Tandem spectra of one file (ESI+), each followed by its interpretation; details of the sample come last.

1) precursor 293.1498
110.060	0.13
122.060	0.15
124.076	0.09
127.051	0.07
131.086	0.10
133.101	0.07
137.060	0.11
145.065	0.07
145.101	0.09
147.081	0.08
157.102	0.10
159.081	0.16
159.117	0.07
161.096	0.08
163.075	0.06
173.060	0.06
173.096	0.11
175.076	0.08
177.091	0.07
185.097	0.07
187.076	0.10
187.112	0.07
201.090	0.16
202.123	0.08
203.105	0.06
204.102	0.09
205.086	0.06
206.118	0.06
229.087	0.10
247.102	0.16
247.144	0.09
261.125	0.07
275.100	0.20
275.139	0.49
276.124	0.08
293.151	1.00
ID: Main product ions: 275.139 C15H19N2O3+, 159.081 C11H11O+, 122.060 C7H8NO+. Ion C15H21N2O4+, likely [M+H]+ of C15H20N2O4; structure open. (p = 0.84). Retention 136 s.

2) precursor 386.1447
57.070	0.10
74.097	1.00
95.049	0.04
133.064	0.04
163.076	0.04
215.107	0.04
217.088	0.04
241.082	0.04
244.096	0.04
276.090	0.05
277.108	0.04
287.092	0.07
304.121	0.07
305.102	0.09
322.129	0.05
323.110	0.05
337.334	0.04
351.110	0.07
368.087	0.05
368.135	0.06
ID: Ion formula probably C17H24NO9+. This ion alone may not settle the call. (p = 0.83). Retention 137 s.

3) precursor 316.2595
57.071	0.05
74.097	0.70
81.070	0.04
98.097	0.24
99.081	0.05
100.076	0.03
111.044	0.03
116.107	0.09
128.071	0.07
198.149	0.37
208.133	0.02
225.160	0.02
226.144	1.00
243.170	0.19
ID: Ion formula probably C16H34N3O3+. This ion alone may not settle the call. (p = 0.58). Retention 138 s.

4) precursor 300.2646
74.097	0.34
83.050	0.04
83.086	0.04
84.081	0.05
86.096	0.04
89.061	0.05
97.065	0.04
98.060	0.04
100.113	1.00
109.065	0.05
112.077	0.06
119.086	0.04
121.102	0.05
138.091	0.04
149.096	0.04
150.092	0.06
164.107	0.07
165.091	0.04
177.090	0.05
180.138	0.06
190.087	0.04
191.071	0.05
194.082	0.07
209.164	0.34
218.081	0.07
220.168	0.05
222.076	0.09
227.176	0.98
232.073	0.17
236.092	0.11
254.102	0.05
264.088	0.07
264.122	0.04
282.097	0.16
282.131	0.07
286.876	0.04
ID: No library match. Ranked ion formulas (unconfirmed): C16H34N3O2+, score 0.25. Fragments with one fitting formula: 100.113 C6H14N+, 84.081 C5H10N+, 74.097 C4H12N+. Retention 138 s.

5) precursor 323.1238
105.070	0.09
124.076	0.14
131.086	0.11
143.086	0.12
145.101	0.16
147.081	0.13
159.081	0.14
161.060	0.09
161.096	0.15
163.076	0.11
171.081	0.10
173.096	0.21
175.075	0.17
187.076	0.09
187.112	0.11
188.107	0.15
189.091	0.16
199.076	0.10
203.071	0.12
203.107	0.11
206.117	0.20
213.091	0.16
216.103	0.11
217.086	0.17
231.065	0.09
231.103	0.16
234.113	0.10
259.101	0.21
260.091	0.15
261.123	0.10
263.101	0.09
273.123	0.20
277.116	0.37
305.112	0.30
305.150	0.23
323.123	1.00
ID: Ion formula probably C15H19N2O6+. This scan alone may not settle the call. (p = 0.75). Retention 138 s.

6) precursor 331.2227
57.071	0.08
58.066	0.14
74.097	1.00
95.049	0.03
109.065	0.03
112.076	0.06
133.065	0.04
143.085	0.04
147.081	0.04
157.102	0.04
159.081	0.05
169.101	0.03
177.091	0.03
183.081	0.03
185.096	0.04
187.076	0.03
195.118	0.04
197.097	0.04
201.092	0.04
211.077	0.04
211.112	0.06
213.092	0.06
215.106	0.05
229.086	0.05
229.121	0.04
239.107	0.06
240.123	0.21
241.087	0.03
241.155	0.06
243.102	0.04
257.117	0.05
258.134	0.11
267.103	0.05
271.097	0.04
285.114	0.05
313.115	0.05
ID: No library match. No formula scored well. Fragments with one fitting formula: 112.076 C6H10NO+, 74.097 C4H12N+. Retention 139 s.

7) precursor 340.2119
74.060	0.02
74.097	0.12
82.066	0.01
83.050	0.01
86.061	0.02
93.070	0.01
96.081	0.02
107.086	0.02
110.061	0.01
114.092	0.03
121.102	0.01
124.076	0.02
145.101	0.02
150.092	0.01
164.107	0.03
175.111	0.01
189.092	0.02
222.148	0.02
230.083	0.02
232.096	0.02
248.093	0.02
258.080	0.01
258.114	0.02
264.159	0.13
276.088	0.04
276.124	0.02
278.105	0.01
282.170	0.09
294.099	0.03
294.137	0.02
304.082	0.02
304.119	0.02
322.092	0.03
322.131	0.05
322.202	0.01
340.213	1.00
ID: Assigned ions: 282.170 C15H24NO4+, 264.159 C15H22NO3+, 74.097 C4H12N+. Ion formula probably C18H30NO5+. (p = 0.76). Retention 139 s.

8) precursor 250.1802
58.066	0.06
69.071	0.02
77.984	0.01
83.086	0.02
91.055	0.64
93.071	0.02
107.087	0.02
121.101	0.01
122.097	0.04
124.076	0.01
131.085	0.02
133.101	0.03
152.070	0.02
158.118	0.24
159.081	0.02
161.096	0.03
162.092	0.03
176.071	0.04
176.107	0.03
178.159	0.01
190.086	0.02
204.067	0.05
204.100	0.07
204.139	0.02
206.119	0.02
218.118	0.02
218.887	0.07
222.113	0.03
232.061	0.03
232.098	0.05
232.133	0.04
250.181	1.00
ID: Fragments: 158.118 C8H16NO2+, 91.055 C7H7+. Ion C15H24NO2+, likely [M]+ of C15H24NO2; structure open. (p = 0.82). Retention 140 s.
Chance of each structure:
  C[N+](C)(CCCCCC(=O)O)Cc1ccccc1 as [M]+ (in silico), p=21%
  8-(benzylamino)octanoic acid, O=C(O)CCCCCCCNCc1ccccc1 as [M+H]+, p=3%
  none of these, p=76%

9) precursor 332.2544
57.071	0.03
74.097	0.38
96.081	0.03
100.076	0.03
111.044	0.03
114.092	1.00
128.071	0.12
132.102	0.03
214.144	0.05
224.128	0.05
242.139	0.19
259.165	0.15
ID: Ion formula probably C16H34N3O4+. (p = 0.61). Retention 141 s.

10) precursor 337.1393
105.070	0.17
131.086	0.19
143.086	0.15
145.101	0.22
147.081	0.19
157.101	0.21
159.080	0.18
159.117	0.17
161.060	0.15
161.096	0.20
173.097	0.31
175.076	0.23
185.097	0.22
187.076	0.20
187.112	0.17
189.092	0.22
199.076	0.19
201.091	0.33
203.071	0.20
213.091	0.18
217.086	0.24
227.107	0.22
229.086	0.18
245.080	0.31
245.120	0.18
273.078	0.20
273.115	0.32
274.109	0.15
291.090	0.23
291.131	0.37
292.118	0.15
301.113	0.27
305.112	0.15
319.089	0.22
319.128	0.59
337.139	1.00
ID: Fragment formulas: 217.086 C13H13O3+, 201.091 C13H13O2+, 189.092 C12H13O2+, 175.076 C11H11O2+, 173.097 C12H13O+, 145.101 C11H13+. Ion formula probably C16H21N2O6+. (p = 0.85). Retention 141 s.

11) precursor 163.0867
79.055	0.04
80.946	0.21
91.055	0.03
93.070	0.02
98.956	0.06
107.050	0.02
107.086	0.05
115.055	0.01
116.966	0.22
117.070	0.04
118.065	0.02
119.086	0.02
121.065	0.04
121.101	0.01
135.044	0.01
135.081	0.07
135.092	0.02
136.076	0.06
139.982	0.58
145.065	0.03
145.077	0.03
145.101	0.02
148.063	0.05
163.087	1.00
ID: Ion formula probably C9H11N2O+. Some main peaks are unassigned, so the spectrum may be mixed. Retention 144 s.

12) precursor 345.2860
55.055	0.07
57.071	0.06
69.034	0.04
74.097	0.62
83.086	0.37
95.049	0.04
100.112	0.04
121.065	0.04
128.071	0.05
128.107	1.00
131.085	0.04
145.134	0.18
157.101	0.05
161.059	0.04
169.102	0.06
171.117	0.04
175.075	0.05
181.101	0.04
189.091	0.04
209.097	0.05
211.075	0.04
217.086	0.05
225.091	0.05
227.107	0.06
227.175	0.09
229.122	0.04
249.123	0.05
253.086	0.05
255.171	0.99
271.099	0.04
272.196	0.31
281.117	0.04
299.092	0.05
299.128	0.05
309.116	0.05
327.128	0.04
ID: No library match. Ranked ion formulas (unconfirmed): C17H37N4O3+, score 0.15. Fragments with one fitting formula: 145.134 C7H17N2O+, 128.107 C7H14NO+, 128.071 C6H10NO2+, 83.086 C6H11+, 74.097 C4H12N+. Retention 144 s.

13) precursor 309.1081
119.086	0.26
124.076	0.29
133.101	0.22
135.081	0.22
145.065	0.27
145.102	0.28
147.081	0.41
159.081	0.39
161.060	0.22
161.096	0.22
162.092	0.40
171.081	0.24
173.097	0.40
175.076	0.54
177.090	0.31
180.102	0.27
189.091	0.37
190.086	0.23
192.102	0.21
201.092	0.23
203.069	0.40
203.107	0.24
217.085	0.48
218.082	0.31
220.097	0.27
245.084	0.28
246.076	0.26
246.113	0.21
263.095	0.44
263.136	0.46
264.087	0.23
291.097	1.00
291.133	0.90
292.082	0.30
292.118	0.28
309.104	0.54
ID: Ion C14H17N2O6+, likely [M+H]+ of C14H16N2O6; structure open. This scan alone may not settle the call. (p = 0.72). Retention 145 s.

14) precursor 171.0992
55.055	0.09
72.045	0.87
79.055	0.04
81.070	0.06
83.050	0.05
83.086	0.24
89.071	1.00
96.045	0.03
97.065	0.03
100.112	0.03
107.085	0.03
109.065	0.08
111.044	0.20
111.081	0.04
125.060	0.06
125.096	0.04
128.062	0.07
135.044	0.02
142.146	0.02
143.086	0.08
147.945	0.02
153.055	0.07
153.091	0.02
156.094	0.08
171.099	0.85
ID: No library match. No formula scored well. Fragments with one fitting formula: 125.060 C7H9O2+, 111.044 C6H7O2+. Retention 147 s.

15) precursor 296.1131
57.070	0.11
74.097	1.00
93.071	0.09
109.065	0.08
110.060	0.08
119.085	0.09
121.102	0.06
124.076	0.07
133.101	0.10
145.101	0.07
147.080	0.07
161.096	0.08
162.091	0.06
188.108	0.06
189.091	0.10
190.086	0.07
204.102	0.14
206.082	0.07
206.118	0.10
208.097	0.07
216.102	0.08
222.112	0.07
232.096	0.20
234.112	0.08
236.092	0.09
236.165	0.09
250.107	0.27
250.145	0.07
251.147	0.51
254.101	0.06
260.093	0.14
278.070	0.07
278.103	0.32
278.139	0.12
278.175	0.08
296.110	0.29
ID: Ion C14H18NO6+, likely [M+H]+ of C14H17NO6; structure open. (p = 0.76). Retention 148 s.
Chance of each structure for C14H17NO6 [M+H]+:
  O=C(O)CCC(C(=O)O)N1C(=O)C2C3CCC(C3)C2C1=O, p=10%
  none of these, p=90%

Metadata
Source given for the study: environmental samples
Instrument: Q Exactive HF
Study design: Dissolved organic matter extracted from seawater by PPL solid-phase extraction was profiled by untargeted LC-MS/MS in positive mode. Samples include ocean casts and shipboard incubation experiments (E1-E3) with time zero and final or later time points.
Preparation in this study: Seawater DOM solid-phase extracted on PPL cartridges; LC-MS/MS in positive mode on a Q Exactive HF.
Sample: setting: incubation experiment E1; extract: PPL solid-phase extraction; material: seawater dissolved organic matter; method: LC-MS/MS positive mode, Q Exactive HF
Project: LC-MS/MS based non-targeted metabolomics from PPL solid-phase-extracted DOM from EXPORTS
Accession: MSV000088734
